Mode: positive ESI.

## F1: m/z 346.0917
msms = {70.0655: (21, "C4H8N+"), 72.0811: (17, "C4H10N+"), 81.0337: (19, "C5H5O+"), 84.0810: (11, "C5H10N+"), 86.0966: (7, "C5H12N+"), 116.0707: (6, "C5H10NO2+"), 129.1024: (17, "C6H13N2O+"), 130.0501: 4, 136.0620: (100, "C5H6N5+"), 143.1181: (4, "C7H15N2O+"), 147.0765: (5, "C5H11N2O3+"), 147.1130: 5, 171.1495: 7, 175.1193: 5}
Call: [M+H]+ of C11H16N5O6P; a weak lead is COP(=O)(O)OCC1OC(n2cnc3c(N)ncnc32)CC1O or something close to it. Likely class: Purine nucleotides. Estimated probability 0.51. Elutes at 0.4 min.
Possible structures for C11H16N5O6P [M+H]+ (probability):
  COP(=O)(O)OCC1OC(n2cnc3c(N)ncnc32)CC1O 13%
  COC1CC(n2cnc3c(N)ncnc32)OC1COP(=O)(O)O 13%
  not listed 74%

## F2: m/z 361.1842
msms = {70.0655: (35, "C4H8N+"), 72.0811: (12, "C4H10N+"), 84.0810: (16, "C5H10N+"), 100.0506: (18, "C3H6N3O+"), 104.1071: (36, "C5H14NO+"), 112.0395: (9, "C5H6NO2+"), 112.0870: (17, "C5H10N3+"), 115.0867: (13, "C5H11N2O+"), 116.0707: (20, "C5H10NO2+"), 129.1023: (19, "C6H13N2O+"), 158.0926: (43, "C6H12N3O2+"), 175.1192: (30, "C6H15N4O2+"), 215.1145: (19, "C8H15N4O3+"), 361.1829: (100, "C13H25N6O6+ (precursor)")}
Call: Ion formula probably C13H25N6O6+. Estimated probability 0.69. Elutes at 0.2 min.

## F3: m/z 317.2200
msms = {70.0655: (47, "C4H8N+"), 72.0811: (17, "C4H10N+"), 84.0810: (78, "C5H10N+"), 86.0966: (23, "C5H12N+"), 126.0915: (11, "C7H12NO+"), 129.1024: (100, "C6H13N2O+"), 130.0865: (27, "C6H12NO2+"), 143.1181: (34, "C7H15N2O+"), 147.1130: (34, "C6H15N2O2+"), 171.1128: (8, "C8H15N2O2+"), 173.0924: (6, "C7H13N2O3+"), 204.1346: (10, "C8H18N3O3+"), 214.9630: 7, 317.2195: (27, "C14H29N4O4+ (precursor)")}
Call: [M+H]+ of C14H28N4O4; a weak lead is isoleucylglycyllysine, CCC(C)C(N)C(=O)NCC(=O)NC(CCCCN)C(=O)O or something close to it. Likely class: Polypeptides. Estimated probability 0.51. Elutes at 0.3 min.
Possible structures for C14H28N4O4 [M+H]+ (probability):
  leucylglycyllysine, CC(C)CC(N)C(=O)NCC(=O)NC(CCCCN)C(=O)O 9%
  isoleucylglycyllysine, CCC(C)C(N)C(=O)NCC(=O)NC(CCCCN)C(=O)O 7%
  glycylisoleucyllysine, CCC(C)C(NC(=O)CN)C(=O)NC(CCCCN)C(=O)O 4%
  not listed 80%

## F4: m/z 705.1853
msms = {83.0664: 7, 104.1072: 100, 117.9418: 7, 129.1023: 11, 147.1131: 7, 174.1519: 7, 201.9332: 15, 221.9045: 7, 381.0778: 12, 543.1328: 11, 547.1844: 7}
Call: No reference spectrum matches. Formula: undetermined. Losses from the precursor: C6H10O5 to 543.1328. By mass alone: 147.1131 C6H15N2O2+, 129.1023 C6H13N2O+, 104.1072 C5H14NO+. Commonly read as 104.1072 (choline), though other structures fit. Elutes at 0.3 min.

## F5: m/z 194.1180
msms = {58.0657: (19, "C3H8N+"), 107.0494: (3, "C7H7O+"), 135.0442: (69, "C8H7O2+"), 170.9142: 8, 188.9249: 19, 194.1178: (100, "C11H16NO2+ (precursor)")}
Call: [M]+ of C11H16NO2; a weak lead is (4-carboxyphenyl)methyl-trimethylazanium, C[N+](C)(C)Cc1ccc(C(=O)O)cc1 or something close to it. Likely class: Benzene and substituted derivatives. Estimated probability 0.52. Elutes at 0.0 min.
Possible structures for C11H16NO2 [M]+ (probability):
  (4-carboxyphenyl)methyl-trimethylazanium, C[N+](C)(C)Cc1ccc(C(=O)O)cc1 39%
  (3-carboxyphenyl)methyl-trimethylazanium, C[N+](C)(C)Cc1cccc(C(=O)O)c1 3%
  not listed 58%

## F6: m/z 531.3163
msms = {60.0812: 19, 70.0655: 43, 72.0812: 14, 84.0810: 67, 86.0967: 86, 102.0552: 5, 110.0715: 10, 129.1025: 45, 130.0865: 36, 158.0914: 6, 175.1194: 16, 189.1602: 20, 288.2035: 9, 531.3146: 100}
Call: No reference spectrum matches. Formula: undetermined. By mass alone: 130.0865 C6H12NO2+, 129.1025 C6H13N2O+, 110.0715 C5H8N3+, 102.0552 C4H8NO2+, 86.0967 C5H12N+, 84.0810 C5H10N+, 72.0812 C4H10N+, 70.0655 C4H8N+, 60.0812 C3H10N+. Commonly read as 86.0967 (leucine or isoleucine immonium), 84.0810 (lysine or pipecolate immonium), 70.0655 (proline immonium), though other structures fit. Elutes at 0.4 min.

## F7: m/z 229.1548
msms = {60.0813: (5, "C3H10N+ protonated trimethylamine"), 70.0655: (12, "C4H8N+ pyrrolinium (proline/pyrrolidine immonium)"), 72.0811: (39, "C4H10N+"), 83.0606: (6, "C4H7N2+"), 84.0446: (24, "C4H6NO+"), 84.0810: (4, "C5H10N+"), 86.0966: (11, "C5H12N+"), 118.0864: (17, "C5H12NO2+"), 127.0326: 3, 129.1024: (4, "C6H13N2O+"), 138.0915: (3, "C8H12NO+"), 142.0865: (17, "C7H12NO2+"), 183.1131: (28, "C9H15N2O2+"), 229.1551: (100, "C11H21N2O3+ (precursor)")}
Call: [M]+ of C11H21N2O3, probably Tmap, CC(C(=O)N1CCCC1C(=O)[O-])[N+](C)(C)C. Likely class: Carboxylic acids and derivatives. Estimated probability 0.72. Elutes at 0.4 min.
Possible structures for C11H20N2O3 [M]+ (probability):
  Tmap, CC(C(=O)N1CCCC1C(=O)[O-])[N+](C)(C)C 72%
  not listed 28%

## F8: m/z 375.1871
msms = {70.0655: (24, "C4H8N+"), 72.0811: (41, "C4H10N+"), 84.0446: (16, "C4H6NO+"), 84.0810: (46, "C5H10N+"), 86.0966: (100, "C5H12N+"), 102.0551: (10, "C4H8NO2+"), 129.1023: (53, "C6H13N2O+"), 130.0500: (24, "C5H8NO3+"), 130.0865: (10, "C6H12NO2+"), 136.0620: 16, 147.0766: (33, "C5H11N2O3+"), 147.1130: (13, "C6H15N2O2+"), 183.1130: (11, "C9H15N2O2+"), 201.1232: (18, "C9H17N2O3+")}
Call: [M+H]+ of C15H26N4O7; a weak lead is Asp-Leu-Gln, CC(C)CC(NC(=O)C(N)CC(=O)O)C(=O)NC(CCC(N)=O)C(=O)O or something close to it. Estimated probability 0.51. Elutes at 0.4 min.

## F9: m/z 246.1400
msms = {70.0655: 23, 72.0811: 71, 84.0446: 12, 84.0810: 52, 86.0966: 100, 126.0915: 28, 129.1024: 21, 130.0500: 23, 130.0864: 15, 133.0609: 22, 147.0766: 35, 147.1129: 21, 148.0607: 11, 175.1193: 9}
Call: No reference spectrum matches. Formula: undetermined. By mass alone: 129.1024 C6H13N2O+. Elutes at 0.3 min.

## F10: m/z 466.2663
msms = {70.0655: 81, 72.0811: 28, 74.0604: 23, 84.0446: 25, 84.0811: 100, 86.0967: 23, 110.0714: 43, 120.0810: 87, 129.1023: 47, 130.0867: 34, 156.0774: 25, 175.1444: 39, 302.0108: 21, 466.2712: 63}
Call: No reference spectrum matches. Candidate ion formulas, none certain: C22H36N5O6+ (score 0.23, explains 93%). By mass alone: 130.0867 C6H12NO2+, 129.1023 C6H13N2O+, 120.0810 C8H10N+, 110.0714 C5H8N3+, 86.0967 C5H12N+, 84.0811 C5H10N+, 84.0446 C4H6NO+, 74.0604 C3H8NO+, 72.0811 C4H10N+, 70.0655 C4H8N+. Commonly read as 120.0810 (phenylalanine immonium), 110.0714 (histidine immonium), 86.0967 (leucine or isoleucine immonium), though other structures fit. Elutes at 0.5 min.

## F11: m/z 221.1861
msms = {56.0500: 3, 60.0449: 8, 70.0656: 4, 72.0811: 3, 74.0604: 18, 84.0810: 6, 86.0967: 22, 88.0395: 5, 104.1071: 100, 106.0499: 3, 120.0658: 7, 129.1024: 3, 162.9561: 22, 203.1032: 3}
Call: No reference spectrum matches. Candidate ion formulas, none certain: C10H25N2O3+ (score 0.44, explains 74%). By mass alone: 120.0658 C4H10NO3+, 104.1071 C5H14NO+, 86.0967 C5H12N+, 74.0604 C3H8NO+, 60.0449 C2H6NO+. Commonly read as 104.1071 (choline), 86.0967 (leucine or isoleucine immonium), though other structures fit. Elutes at 0.3 min.

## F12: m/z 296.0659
msms = {86.0966: (16, "C5H12N+"), 104.1071: (100, "C5H14NO+ choline"), 105.1103: 2, 236.9927: (27, "C5H11KO6P+ (piece *CCOP(=O)([O-])OCC(O)CO)"), 296.0659: (22, "C8H20KNO6P+ (precursor)")}
Call: [M+K]+ of C8H20NO6P, probably Glycero-3-phosphocholine, C[N+](C)(C)CCOP(=O)([O-])OCC(O)CO. Likely class: Glycerophospholipids. Estimated probability 0.87. Elutes at 0.2 min.
Possible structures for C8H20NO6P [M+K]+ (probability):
  Glycero-3-phosphocholine, C[N+](C)(C)CCOP(=O)([O-])OCC(O)CO 87%
  not listed 13%

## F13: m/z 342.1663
msms = {70.0655: (100, "C4H8N+"), 102.0550: 2, 110.0714: 2, 116.0707: (22, "C5H10NO2+"), 129.1023: 3, 199.1079: (46, "C9H15N2O3+"), 227.1030: (53, "C10H15N2O4+"), 228.1061: 2, 342.1666: (5, "C15H24N3O6+ (precursor)")}
Call: Likely Pro-Glu-Pro, O=C(O)CCC(NC(=O)C1CCCN1)C(=O)N1CCCC1C(=O)O or a close isomer (C15H23N3O6, [M+H]+). Likely class: Polypeptides. Estimated probability 0.73. Elutes at 0.4 min.
Possible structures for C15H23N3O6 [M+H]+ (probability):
  Pro-Glu-Pro, O=C(O)CCC(NC(=O)C1CCCN1)C(=O)N1CCCC1C(=O)O 73%
  not listed 27%

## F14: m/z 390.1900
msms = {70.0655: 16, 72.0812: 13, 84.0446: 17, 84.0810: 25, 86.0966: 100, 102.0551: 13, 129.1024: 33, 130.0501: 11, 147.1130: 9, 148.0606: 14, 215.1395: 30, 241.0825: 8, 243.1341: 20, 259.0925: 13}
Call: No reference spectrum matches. Formula: undetermined. By mass alone: 147.1130 C6H15N2O2+, 130.0501 C5H8NO3+, 129.1024 C6H13N2O+, 102.0551 C4H8NO2+, 86.0966 C5H12N+, 84.0810 C5H10N+, 84.0446 C4H6NO+, 72.0812 C4H10N+, 70.0655 C4H8N+. Commonly read as 86.0966 (leucine or isoleucine immonium), 84.0810 (lysine or pipecolate immonium), 84.0446 (glutamate or glutamine fragment), though other structures fit. Elutes at 0.5 min.

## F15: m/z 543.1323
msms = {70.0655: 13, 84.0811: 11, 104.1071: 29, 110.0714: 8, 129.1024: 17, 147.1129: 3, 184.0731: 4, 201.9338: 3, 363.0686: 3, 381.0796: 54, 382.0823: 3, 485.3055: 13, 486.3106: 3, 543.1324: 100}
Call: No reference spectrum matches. Formula: undetermined. Losses from the precursor: C6H10O5 to 381.0796. By mass alone: 147.1129 C6H15N2O2+, 129.1024 C6H13N2O+, 110.0714 C5H8N3+, 104.1071 C5H14NO+, 84.0811 C5H10N+, 70.0655 C4H8N+. Commonly read as 110.0714 (histidine immonium), 104.1071 (choline), 84.0811 (lysine or pipecolate immonium), though other structures fit. Elutes at 0.3 min.

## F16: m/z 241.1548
msms = {58.0657: (3, "C3H8N+"), 70.0655: (9, "C4H8N+"), 72.0812: (4, "C4H10N+"), 74.0239: (3, "C2H4NO2+"), 84.0446: (15, "C4H6NO+"), 84.0810: (13, "C5H10N+"), 86.0966: (7, "C5H12N+"), 110.0715: 5, 120.0115: 7, 122.0272: 4, 129.1023: (13, "C6H13N2O+"), 130.0499: (3, "C5H8NO3+"), 151.9835: 9, 241.1550: (100, "C12H21N2O3+ (precursor)")}
Call: The ion is C12H21N2O3+. Likely class: Carboxylic acids and derivatives. A better scan would help confirm this. Estimated probability 0.94. Elutes at 0.4 min.
Possible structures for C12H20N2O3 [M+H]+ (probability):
  6-amino-2-(hex-5-ynoylamino)hexanoic acid, C#CCCCC(=O)NC(CCCCN)C(=O)O 10%
  O=C(NC1(C(=O)O)CCCC1)C1CCCCN1 5%
  not listed 85%

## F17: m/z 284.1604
msms = {70.0655: (100, "C4H8N+"), 74.0604: 3, 84.0810: 2, 86.0965: 2, 110.0714: (7, "C5H8N3+"), 116.0708: (59, "C5H10NO2+"), 141.1024: (64, "C7H13N2O+"), 152.0569: 6, 153.0410: 19, 169.0974: (54, "C8H13N2O2+"), 187.1080: (20, "C8H15N2O3+"), 284.1604: (5, "C13H22N3O4+ (precursor)")}
Call: [M+H]+ of C13H21N3O4; a weak lead is Pro-Ala-Pro, CC(NC(=O)C1CCCN1)C(=O)N1CCCC1C(=O)O or something close to it. Likely class: Polypeptides. Estimated probability 0.66. Elutes at 0.4 min.
Possible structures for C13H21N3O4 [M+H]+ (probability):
  Pro-Ala-Pro, CC(NC(=O)C1CCCN1)C(=O)N1CCCC1C(=O)O 66%
  not listed 34%

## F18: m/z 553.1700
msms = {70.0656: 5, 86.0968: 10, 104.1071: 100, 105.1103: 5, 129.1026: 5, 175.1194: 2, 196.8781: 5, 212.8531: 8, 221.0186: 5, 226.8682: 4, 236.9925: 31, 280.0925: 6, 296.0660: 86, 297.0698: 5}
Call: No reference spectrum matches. Formula: undetermined. By mass alone: 104.1071 C5H14NO+, 86.0968 C5H12N+. Commonly read as 104.1071 (choline), though other structures fit. Elutes at 0.3 min.

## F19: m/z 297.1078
msms = {70.0655: (36, "C4H8N+"), 84.0446: (24, "C4H6NO+"), 84.0810: (26, "C5H10N+"), 85.0398: (33, "C3H5N2O+"), 88.0395: (45, "C3H6NO2+"), 110.0714: 21, 129.1023: (16, "C6H13N2O+"), 136.0759: (100, "C8H10NO+"), 165.0549: (78, "C9H9O3+"), 182.0814: (80, "C9H12NO3+"), 216.0660: (32, "C12H10NO3+"), 237.0873: (16, "C11H13N2O4+"), 251.1029: (36, "C12H15N2O4+"), 262.0708: (19, "C13H12NO5+")}
Call: Likely Aspartyltyrosine, NC(CC(=O)O)C(=O)NC(Cc1ccc(O)cc1)C(=O)O or a close isomer (C13H16N2O6, [M+H]+). Likely class: Carboxylic acids and derivatives. Estimated probability 0.77. Elutes at 0.4 min.
Possible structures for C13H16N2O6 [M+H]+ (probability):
  Aspartyltyrosine, NC(CC(=O)O)C(=O)NC(Cc1ccc(O)cc1)C(=O)O 77%
  NC(CC(=O)NC(Cc1ccc(O)cc1)C(=O)O)C(=O)O 3%
  not listed 20%

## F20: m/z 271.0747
msms = {70.0655: (40, "C4H8N+"), 84.0810: (11, "C5H10N+"), 86.0966: (11, "C5H12N+"), 110.0715: 11, 127.0868: (16, "C6H11N2O+"), 134.0603: (15, "C8H8NO+"), 150.0552: (17, "C8H8NO2+"), 152.0709: (100, "C8H10NO2+"), 175.1192: 9, 176.0947: (24, "C10H12N2O+•"), 219.0768: (17, "C11H11N2O3+"), 227.0852: (17, "C10H15N2O2S+"), 237.0874: (9, "C11H13N2O4+"), 271.0749: (39, "C11H15N2O4S+ (precursor)")}
Call: Ion formula probably C11H15N2O4S+. Estimated probability 0.77. Elutes at 0.4 min.
Possible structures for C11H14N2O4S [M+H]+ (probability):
  Cc1ncc(CO)c(C2NC(C(=O)O)CS2)c1O 35%
  Cc1ncc(CO)c(C=NC(CS)C(=O)O)c1O (in silico) 5%
  not listed 60%

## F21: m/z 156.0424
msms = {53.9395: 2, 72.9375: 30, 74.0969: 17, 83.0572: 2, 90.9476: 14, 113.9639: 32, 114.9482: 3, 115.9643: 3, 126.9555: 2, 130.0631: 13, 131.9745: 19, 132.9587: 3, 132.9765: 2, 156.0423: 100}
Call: Reads as inorganic or metal-containing ion. A better scan would help confirm this. Estimated probability 0.76. Elutes at 0.1 min.

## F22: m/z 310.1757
msms = {70.0655: (89, "C4H8N+"), 84.0810: (18, "C5H10N+"), 98.0602: (20, "C5H8NO+"), 116.0707: (24, "C5H10NO2+"), 126.0551: (24, "C6H8NO2+"), 129.1024: (7, "C6H13N2O+"), 130.0500: 3, 136.0759: (27, "C8H10NO+"), 147.0763: 3, 167.1180: (5, "C9H15N2O+"), 195.1131: (15, "C10H15N2O2+"), 213.1237: (100, "C10H17N2O3+"), 214.1270: 4, 310.1760: (34, "C15H24N3O4+ (precursor)")}
Call: Likely Pro-Pro-Pro, O=C(O)C1CCCN1C(=O)C1CCCN1C(=O)C1CCCN1 or a close isomer (C15H23N3O4, [M+H]+). Likely class: Polypeptides. Estimated probability 0.77. Elutes at 0.4 min.
Possible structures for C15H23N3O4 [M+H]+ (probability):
  Pro-Pro-Pro, O=C(O)C1CCCN1C(=O)C1CCCN1C(=O)C1CCCN1 77%
  not listed 23%

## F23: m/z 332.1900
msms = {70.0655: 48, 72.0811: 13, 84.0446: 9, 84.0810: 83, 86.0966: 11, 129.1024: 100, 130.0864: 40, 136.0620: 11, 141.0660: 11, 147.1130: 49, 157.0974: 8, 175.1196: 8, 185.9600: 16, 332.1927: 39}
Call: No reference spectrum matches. Formula: undetermined. By mass alone: 147.1130 C6H15N2O2+, 136.0620 C5H6N5+, 130.0864 C6H12NO2+, 129.1024 C6H13N2O+, 86.0966 C5H12N+, 84.0810 C5H10N+, 84.0446 C4H6NO+, 72.0811 C4H10N+, 70.0655 C4H8N+. Commonly read as 84.0810 (lysine or pipecolate immonium), 70.0655 (proline immonium), though other structures fit. Elutes at 0.3 min.

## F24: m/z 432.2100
msms = {70.0656: (43, "C4H8N+"), 72.0812: (64, "C4H10N+"), 84.0446: (28, "C4H6NO+"), 84.0810: (63, "C5H10N+"), 86.0966: (100, "C5H12N+"), 101.0711: (27, "C4H9N2O+"), 110.0715: (28, "C5H8N3+"), 129.1024: (88, "C6H13N2O+"), 133.0609: (33, "C4H9N2O3+"), 143.1181: (29, "C7H15N2O+"), 147.0767: (26, "C5H11N2O3+"), 156.0769: (25, "C6H10N3O2+"), 171.1129: (22, "C8H15N2O2+"), 244.0931: (28, "C9H14N3O5+")}
Call: C17H30N5O8+; most likely C17H29N5O8 as [M+H]+. No structure assigned. Likely class: Carboxylic acids and derivatives. A better scan would help confirm this. Estimated probability 0.90. Elutes at 0.4 min.
Possible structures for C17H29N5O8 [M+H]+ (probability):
  CC(NC(=O)C(CCC(N)=O)NC(=O)C(N)CC(=O)O)C(=O)NC(C(=O)O)C(C)C (in silico) 15%
  not listed 85%

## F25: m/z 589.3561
msms = {60.0812: (14, "C3H10N+"), 70.0655: (37, "C4H8N+"), 72.0812: (62, "C4H10N+"), 84.0810: (86, "C5H10N+"), 85.0650: (11, "C5H9O+"), 86.0965: (17, "C5H12N+"), 110.0714: (11, "C5H8N3+"), 129.1022: (43, "C6H13N2O+"), 130.0863: (24, "C6H12NO2+"), 152.0568: (14, "C5H6N5O+"), 159.1130: (85, "C7H15N2O2+"), 187.1078: (36, "C8H15N2O3+"), 189.1597: (15, "C9H21N2O2+"), 589.3575: (100, "C26H49N6O9+ (precursor)")}
Call: Ion formula probably C26H49N6O9+. This ion alone may not settle the call. Estimated probability 0.60. Elutes at 0.5 min.

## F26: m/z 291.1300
msms = {70.0655: (100, "C4H8N+"), 72.0811: (49, "C4H10N+"), 84.0809: (57, "C5H10N+"), 88.0395: (28, "C3H6NO2+"), 115.0867: (24, "C5H11N2O+"), 116.0707: (73, "C5H10NO2+"), 129.1023: (35, "C6H13N2O+"), 147.0443: 23, 158.0926: (25, "C6H12N3O2+"), 159.0282: (38, "C6H7O5+"), 175.1193: (35, "C6H15N4O2+"), 176.0670: (23, "C5H10N3O4+"), 204.1021: 36, 291.1303: (67, "C10H19N4O6+ (precursor)")}
Call: [M+H]+ of C10H18N4O6; best candidate, uncertain: Argininosuccinic acid, N=C(NCCCC(N)C(=O)O)NC(CC(=O)O)C(=O)O. Likely class: Carboxylic acids and derivatives. Estimated probability 0.69. Elutes at 0.3 min.
Possible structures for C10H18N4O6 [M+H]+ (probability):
  Argininosuccinic acid, N=C(NCCCC(N)C(=O)O)NC(CC(=O)O)C(=O)O 72%
  not listed 28%

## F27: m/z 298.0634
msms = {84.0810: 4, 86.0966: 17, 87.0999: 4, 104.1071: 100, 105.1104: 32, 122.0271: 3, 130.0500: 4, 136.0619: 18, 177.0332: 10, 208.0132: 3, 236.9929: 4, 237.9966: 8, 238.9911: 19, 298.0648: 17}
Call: [M+K]+ of C8H20NO6P; best candidate, uncertain: Glycero-3-phosphocholine, C[N+](C)(C)CCOP(=O)([O-])OCC(O)CO. What was isolated is the M+2 isotope of that ion. Estimated probability 0.57. Elutes at 0.3 min.

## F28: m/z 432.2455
msms = {70.0655: (36, "C4H8N+"), 72.0812: (74, "C4H10N+"), 84.0810: (57, "C5H10N+"), 86.0966: (56, "C5H12N+"), 102.0551: (15, "C4H8NO2+"), 129.1024: (100, "C6H13N2O+"), 130.0865: (22, "C6H12NO2+"), 143.1183: (13, "C7H15N2O+"), 147.0767: (15, "C5H11N2O3+"), 147.1129: (28, "C6H15N2O2+"), 187.0715: (22, "C7H11N2O4+"), 201.1237: (14, "C9H17N2O3+"), 319.1544: (24, "C16H21N3O4+•"), 432.2456: (30, "C18H34N5O7+ (precursor)")}
Call: Ion formula probably C18H34N5O7+. Estimated probability 0.62. Elutes at 0.4 min.

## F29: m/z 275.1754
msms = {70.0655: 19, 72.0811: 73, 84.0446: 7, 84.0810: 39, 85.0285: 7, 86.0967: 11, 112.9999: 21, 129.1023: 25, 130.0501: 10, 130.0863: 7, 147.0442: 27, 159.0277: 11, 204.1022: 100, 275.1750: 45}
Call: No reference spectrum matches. Candidate ion formulas, none certain: C16H23N2O2+ (score 0.90, explains 71%). Top candidate: [M+H]+ of C16H22N2O2. Under C16H23N2O2+: assigned ions: 204.1022 C12H14NO2+, 147.0442 C9H7O2+, 130.0863 C6H12NO2+, 129.1023 C6H13N2O+, 86.0967 C5H12N+, 85.0285 C4H5O2+, 84.0810 C5H10N+, 84.0446 C4H6NO+, 72.0811 C4H10N+, 70.0655 C4H8N+. Elutes at 0.4 min.

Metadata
Species: Mus musculus
Mass spectrometer: Q Exactive
Preparation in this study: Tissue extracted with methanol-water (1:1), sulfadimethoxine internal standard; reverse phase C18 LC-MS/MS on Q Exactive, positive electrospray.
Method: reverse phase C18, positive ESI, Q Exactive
Extract: methanol-water (1:1)
Material: duodenum
Study: ABX 3D Mouse Plates 1-16
Tags: 3DMouse
Repository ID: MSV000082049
